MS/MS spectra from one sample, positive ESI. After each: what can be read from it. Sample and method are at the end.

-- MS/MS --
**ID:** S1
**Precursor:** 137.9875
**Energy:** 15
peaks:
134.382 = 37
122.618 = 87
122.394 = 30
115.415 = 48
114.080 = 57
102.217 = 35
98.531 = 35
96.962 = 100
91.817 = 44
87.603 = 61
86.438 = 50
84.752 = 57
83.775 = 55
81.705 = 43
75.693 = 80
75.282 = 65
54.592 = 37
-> Likely inorganic or metal-containing ion. A better scan would help confirm this. Eluted at 0.1 min.

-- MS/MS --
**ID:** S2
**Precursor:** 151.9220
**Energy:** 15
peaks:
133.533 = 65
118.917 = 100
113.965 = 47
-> Likely inorganic or metal-containing ion. A better scan would help confirm this. Eluted at 0.1 min.

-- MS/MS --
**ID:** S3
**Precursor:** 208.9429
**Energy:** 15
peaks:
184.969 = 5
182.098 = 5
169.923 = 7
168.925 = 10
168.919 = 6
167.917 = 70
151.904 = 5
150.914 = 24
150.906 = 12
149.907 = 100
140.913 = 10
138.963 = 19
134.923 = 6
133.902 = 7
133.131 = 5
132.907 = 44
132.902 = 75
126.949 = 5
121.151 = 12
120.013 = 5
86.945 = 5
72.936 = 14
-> Likely inorganic or metal-containing ion. Eluted at 0.2 min.

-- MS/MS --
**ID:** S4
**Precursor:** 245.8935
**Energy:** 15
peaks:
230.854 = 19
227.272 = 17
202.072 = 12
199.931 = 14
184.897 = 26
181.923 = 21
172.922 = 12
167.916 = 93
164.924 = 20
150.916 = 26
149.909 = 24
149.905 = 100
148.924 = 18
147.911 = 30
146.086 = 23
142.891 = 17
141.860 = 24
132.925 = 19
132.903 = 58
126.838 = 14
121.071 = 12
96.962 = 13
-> Likely inorganic or metal-containing ion. A better scan would help confirm this. Eluted at 0.3 min.

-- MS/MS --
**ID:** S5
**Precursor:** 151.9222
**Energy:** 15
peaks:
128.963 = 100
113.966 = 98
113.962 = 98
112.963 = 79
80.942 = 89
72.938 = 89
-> Likely inorganic or metal-containing ion. A better scan would help confirm this. Eluted at 0.4 min.

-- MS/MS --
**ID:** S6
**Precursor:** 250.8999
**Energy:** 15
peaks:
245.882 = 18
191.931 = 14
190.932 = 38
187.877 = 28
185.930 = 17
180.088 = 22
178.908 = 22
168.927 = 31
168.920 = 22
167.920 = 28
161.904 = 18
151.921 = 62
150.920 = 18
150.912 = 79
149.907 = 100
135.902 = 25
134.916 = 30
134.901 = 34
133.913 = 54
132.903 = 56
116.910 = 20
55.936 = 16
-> Likely inorganic or metal-containing ion. A better scan would help confirm this. Eluted at 0.4 min.

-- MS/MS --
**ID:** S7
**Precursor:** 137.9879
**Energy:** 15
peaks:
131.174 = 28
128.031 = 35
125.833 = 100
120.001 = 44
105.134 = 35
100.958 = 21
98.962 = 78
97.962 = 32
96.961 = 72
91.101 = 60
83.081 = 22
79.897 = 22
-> Likely inorganic or metal-containing ion. A better scan would help confirm this. Eluted at 0.5 min.

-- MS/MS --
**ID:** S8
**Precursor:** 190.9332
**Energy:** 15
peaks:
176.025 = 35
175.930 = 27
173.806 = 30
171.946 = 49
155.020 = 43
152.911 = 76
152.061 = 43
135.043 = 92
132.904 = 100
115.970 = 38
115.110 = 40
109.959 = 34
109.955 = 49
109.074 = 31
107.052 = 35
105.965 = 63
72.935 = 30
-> Likely inorganic or metal-containing ion. A better scan would help confirm this. Eluted at 0.6 min.

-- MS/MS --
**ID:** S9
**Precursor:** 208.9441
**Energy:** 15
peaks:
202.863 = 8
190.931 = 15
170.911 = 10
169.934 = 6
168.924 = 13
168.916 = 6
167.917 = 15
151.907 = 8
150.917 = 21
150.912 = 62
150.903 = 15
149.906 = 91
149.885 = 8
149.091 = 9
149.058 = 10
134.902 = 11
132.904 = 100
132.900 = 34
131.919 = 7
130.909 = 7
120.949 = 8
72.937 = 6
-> Likely inorganic or metal-containing ion. Eluted at 0.6 min.

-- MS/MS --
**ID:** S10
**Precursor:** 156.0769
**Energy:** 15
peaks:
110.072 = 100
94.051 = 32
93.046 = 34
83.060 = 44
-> C6H10N3O2+; most likely C6H9N3O2 as [M+H]+. No structure assigned. Eluted at 0.7 min.
Assigned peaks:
  m/z 110.072 C5H8N3+ (CH2O2 lost)
  m/z 93.046 C5H5N2+ (CH5NO2 lost)
  m/z 83.060 C4H7N2+ (C2H3NO2 lost)
Ranked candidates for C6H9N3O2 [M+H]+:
  histidine, NC(Cc1c[nH]cn1)C(=O)O (0.44)
  not listed (0.56)

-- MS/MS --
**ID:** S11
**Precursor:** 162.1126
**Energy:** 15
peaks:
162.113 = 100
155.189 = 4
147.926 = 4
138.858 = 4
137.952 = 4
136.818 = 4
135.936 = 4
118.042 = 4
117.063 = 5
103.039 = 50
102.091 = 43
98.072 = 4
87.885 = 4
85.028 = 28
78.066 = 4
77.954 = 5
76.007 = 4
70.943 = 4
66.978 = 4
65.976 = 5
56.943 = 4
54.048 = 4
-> Best ion formula, uncertain: C7H16NO3+. Eluted at 0.7 min.
Assigned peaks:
  m/z 162.113 precursor
  m/z 103.039 C4H7O3+ (C3H9N lost)
  m/z 102.091 C5H12NO+ (C2H4O2 lost)
  m/z 85.028 C4H5O2+ (C3H11NO lost)

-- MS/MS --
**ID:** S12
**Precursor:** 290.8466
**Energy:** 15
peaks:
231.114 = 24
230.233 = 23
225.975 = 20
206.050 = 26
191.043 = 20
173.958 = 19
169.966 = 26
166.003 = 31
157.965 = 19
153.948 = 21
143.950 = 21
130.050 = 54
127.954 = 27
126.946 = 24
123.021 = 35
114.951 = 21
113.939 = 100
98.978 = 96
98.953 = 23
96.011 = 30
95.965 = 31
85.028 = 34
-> Unknown. Eluted at 0.7 min.

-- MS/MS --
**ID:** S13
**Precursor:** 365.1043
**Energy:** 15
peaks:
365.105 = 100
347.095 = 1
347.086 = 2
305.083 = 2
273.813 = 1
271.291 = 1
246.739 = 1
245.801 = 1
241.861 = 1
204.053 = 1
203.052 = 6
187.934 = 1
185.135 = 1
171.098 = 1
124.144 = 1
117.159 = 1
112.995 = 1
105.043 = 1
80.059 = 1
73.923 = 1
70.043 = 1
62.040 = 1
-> Ion formula C12H22NaO11+; adduct and structure open. Eluted at 0.8 min.

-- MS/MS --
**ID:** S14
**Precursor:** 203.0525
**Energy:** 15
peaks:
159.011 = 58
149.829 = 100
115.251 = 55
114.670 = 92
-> Ion formula C6H12NaO6+; adduct and structure open. Possibly formed in the source. Much of the strong signal is not assigned to this ion. Eluted at 0.8 min.

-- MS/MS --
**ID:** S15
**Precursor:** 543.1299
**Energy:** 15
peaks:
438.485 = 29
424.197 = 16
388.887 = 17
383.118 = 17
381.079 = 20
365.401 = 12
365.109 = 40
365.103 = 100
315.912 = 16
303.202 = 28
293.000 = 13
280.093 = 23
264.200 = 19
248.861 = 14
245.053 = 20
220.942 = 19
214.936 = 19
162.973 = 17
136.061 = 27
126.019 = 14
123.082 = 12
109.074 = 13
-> Best ion formula, uncertain: C21H28NaO15+. The call may need more than this one scan. Eluted at 0.8 min.

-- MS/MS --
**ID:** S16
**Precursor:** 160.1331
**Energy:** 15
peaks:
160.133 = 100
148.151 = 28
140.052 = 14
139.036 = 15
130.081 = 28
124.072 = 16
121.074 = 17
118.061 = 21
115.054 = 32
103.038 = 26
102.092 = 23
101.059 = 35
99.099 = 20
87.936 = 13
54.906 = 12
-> Best ion formula, uncertain: C8H18NO2+. The call may need more than this one scan. Eluted at 0.9 min.

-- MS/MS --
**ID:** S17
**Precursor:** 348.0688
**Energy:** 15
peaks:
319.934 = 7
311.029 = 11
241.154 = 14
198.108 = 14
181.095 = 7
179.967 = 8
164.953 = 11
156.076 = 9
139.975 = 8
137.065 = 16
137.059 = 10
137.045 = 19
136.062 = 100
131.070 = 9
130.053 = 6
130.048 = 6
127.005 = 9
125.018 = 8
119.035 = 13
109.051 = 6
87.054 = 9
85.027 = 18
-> C10H15N5O7P+; most likely C10H14N5O7P as [M+H]+. No structure assigned. Eluted at 0.9 min.
Assigned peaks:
  m/z 156.076 C6H10N3O2+ (C4H5N2O5P lost)
  m/z 139.975 CH3NO5P+
  m/z 136.062 C5H6N5+
  m/z 131.070 C6H11O3+
  m/z 119.035 C5H3N4+
  m/z 109.051 C4H5N4+
Ranked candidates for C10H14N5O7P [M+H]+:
  3'-AMP, Nc1ncnc2c1ncn2C1OC(CO)C(OP(=O)(O)O)C1O (0.07)
  2'-Adenylic acid, Nc1ncnc2c1ncn2C1OC(CO)C(O)C1OP(=O)(O)O (0.05)
  not listed (0.88)

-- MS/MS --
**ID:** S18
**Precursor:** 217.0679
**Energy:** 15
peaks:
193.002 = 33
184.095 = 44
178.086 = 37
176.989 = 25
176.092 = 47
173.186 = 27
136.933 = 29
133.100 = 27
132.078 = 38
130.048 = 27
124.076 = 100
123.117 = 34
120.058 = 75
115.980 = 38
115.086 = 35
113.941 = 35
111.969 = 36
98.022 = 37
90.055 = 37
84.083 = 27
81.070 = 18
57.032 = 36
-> No annotation. Eluted at 0.9 min.

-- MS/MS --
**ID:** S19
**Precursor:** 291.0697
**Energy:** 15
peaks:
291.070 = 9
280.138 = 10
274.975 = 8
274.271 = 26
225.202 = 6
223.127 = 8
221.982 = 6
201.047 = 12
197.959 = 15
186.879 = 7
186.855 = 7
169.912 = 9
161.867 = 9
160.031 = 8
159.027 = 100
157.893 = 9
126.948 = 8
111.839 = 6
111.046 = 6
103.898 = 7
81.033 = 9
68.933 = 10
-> Likely Inosine, O=c1nc[nH]c2c1ncn2C1OC(CO)C(O)C1O (C10H12N4O5, [M+Na]+). A better scan would help confirm this. Eluted at 0.9 min.
Assigned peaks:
  m/z 291.070 precursor
  m/z 81.033 C5H5O+
Ranked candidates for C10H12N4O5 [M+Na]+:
  Inosine, O=c1nc[nH]c2c1ncn2C1OC(CO)C(O)C1O (0.86)
  not listed (0.14)

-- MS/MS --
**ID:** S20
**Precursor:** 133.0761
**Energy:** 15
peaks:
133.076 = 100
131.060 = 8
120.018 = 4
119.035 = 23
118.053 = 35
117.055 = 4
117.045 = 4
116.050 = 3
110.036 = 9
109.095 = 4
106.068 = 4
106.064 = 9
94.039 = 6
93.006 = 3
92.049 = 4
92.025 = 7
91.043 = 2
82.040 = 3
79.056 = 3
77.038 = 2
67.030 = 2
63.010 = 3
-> Ion formula C8H9N2+; adduct and structure open. A better scan would help confirm this. Eluted at 0.9 min.

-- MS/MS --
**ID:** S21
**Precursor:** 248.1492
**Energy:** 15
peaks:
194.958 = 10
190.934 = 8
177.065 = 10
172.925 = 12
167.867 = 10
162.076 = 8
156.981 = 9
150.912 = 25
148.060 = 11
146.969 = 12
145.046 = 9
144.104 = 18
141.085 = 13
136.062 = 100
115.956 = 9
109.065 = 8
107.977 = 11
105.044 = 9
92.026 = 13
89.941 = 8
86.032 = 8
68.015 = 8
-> Likely the lipid CAR 4:0;O (C11H21NO5, [M+H]+). A better scan would help confirm this. Eluted at 0.9 min.
Assigned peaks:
  m/z 162.076 C6H12NO4+ (C5H10O lost)
  m/z 148.060 C5H10NO4+ (C6H12O lost)
  m/z 136.062 C4H10NO4+ (C7H12O lost)
  m/z 109.065 C7H9O+ (C4H13NO4 lost)
  m/z 92.026 C6H4O+•

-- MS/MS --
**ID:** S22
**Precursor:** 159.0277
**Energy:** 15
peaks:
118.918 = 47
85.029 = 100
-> Ion formula C5H4N4NaO+; adduct and structure open. Another ion of the same compound would help confirm this. Eluted at 0.9 min.

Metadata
Mass spectrometer: Waters SYNAPT G2-S
